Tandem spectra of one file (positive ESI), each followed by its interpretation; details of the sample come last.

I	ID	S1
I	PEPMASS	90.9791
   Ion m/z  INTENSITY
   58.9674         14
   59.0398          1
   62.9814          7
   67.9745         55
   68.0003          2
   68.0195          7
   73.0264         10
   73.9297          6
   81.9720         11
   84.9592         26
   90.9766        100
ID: Likely inorganic or metal-containing ion. Elutes at 1.0 min.

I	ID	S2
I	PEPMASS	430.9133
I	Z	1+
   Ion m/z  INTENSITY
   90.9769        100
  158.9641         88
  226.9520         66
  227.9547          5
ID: Likely inorganic or metal-containing ion. Elutes at 1.1 min.

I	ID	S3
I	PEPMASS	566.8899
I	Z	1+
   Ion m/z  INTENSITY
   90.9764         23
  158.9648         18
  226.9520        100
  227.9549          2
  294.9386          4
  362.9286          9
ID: Likely inorganic or metal-containing ion. Elutes at 1.1 min.

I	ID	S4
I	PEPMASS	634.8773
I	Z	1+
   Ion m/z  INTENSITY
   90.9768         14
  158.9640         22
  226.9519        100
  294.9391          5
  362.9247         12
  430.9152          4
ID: Likely inorganic or metal-containing ion. Elutes at 1.1 min.

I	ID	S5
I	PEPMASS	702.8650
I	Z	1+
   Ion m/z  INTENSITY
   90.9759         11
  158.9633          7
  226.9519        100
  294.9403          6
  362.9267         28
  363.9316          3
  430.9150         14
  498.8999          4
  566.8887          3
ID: Reads as salt cluster ion (C10H10O20Na11+). Elutes at 1.1 min.

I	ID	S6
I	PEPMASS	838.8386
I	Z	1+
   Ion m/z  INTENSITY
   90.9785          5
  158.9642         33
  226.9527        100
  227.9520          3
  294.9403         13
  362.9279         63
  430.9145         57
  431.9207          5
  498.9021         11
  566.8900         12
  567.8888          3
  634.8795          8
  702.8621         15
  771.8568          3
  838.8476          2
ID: Reads as salt cluster ion (C12H8O20F6Na11+). Elutes at 1.1 min.

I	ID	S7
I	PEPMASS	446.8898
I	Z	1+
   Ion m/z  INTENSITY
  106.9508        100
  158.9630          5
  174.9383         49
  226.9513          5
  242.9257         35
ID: Likely inorganic or metal-containing ion. Elutes at 1.1 min.

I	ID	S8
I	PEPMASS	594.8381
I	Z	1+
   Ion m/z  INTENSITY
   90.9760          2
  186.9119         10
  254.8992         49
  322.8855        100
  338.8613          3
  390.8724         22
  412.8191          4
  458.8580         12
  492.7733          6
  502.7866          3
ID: Likely inorganic or metal-containing ion. Elutes at 1.1 min.

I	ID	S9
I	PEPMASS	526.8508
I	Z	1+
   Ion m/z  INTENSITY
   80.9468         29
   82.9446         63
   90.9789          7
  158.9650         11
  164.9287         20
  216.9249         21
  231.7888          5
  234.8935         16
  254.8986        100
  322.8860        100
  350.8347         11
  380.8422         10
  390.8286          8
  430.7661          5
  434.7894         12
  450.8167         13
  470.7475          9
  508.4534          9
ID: Likely inorganic or metal-containing ion. Elutes at 1.1 min.

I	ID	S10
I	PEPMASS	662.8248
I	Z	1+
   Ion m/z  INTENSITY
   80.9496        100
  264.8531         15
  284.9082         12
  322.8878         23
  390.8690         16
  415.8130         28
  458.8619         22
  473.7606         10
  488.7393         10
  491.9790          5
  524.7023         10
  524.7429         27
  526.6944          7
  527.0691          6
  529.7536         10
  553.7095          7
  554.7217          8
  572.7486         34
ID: Likely inorganic or metal-containing ion. A better scan would help confirm this. Elutes at 1.1 min.

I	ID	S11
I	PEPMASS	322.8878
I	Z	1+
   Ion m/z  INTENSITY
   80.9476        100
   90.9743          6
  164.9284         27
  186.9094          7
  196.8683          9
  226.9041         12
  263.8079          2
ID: Likely inorganic or metal-containing ion. A better scan would help confirm this. Elutes at 1.2 min.

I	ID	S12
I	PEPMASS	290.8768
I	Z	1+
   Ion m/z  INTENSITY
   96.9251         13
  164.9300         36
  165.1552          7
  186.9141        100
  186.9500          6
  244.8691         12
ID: Likely inorganic or metal-containing ion. Elutes at 1.2 min.

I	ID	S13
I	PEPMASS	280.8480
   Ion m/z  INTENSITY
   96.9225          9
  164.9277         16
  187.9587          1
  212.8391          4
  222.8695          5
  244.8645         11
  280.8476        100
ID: Likely inorganic or metal-containing ion. Elutes at 1.2 min.

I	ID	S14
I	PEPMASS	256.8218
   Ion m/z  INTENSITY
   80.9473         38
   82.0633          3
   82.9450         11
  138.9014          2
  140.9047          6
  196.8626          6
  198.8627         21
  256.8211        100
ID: Likely inorganic or metal-containing ion. Elutes at 1.2 min.

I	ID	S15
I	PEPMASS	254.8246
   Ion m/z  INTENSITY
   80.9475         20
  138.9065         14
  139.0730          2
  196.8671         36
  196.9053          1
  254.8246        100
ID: Reads as salt cluster ion (Cl4Na5+). Elutes at 1.2 min.

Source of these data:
Sample origin: Mus musculus
Acquired on: 6545 Q-TOF LC/MS
Study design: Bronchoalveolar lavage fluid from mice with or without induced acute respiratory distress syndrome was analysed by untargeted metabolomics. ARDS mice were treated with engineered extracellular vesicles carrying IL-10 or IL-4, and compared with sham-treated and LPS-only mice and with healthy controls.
Sample: health: healthy; material: bronchoalveolar lavage fluid; treatment: untreated control; latitude and longitude as deposited: 40.00 N, 83.02 W; extract: chloroform-methanol-water (1:3:1)
Project: Untargeted metabolomics of mice BALF (treatment of ARDS with EVs)
Tags: BALF, Mouse, ARDS, Lung inflammation, Extracellular vesicles
Repository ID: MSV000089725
